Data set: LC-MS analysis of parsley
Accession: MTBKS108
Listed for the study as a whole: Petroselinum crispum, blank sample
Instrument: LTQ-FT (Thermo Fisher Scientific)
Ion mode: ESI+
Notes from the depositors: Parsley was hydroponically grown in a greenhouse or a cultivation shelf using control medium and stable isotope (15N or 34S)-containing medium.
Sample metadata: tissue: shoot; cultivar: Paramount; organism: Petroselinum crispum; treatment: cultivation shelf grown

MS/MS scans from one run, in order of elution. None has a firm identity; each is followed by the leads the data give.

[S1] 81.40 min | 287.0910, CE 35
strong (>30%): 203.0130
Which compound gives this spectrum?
Best ion formula, uncertain: C16H15O5+. Estimated probability 0.58. The spectrum may be mixed.

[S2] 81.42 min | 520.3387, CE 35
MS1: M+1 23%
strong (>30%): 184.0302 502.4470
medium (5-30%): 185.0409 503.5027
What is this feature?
Best ion formula, uncertain: C26H51NO7P+. This scan alone may not settle the call. Estimated probability 0.71.

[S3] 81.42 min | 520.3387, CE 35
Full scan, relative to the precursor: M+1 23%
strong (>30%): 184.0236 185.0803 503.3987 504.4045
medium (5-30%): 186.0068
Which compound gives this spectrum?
Best ion formula, uncertain: C26H51NO7P+. This scan alone may not settle the call.

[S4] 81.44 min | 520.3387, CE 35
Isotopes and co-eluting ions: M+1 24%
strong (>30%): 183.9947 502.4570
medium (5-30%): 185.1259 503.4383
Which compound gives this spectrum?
Best ion formula, uncertain: C26H51NO7P+.

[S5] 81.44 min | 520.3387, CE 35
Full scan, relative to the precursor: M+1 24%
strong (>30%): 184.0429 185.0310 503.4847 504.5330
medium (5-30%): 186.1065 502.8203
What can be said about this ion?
Best ion formula, uncertain: C26H51NO7P+. This scan alone may not settle the call.

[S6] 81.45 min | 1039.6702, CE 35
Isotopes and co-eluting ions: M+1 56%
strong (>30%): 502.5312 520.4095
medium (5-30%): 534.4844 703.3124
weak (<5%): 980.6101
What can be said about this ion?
Best ion formula, uncertain: C52H101N2O14P2+. This ion alone may not settle the call. Some main peaks are unassigned, so the spectrum may be mixed.

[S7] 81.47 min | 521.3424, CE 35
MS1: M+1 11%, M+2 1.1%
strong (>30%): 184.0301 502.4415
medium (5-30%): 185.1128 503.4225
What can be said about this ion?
Best ion formula, uncertain: C26H51NO7P+. What was isolated is the M+1 isotope of that ion.

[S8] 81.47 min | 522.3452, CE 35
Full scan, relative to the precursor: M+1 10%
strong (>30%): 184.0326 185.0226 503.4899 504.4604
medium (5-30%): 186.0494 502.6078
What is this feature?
Best ion formula, uncertain: C26H51NO7P+. What was isolated is the M+2 isotope of that ion.
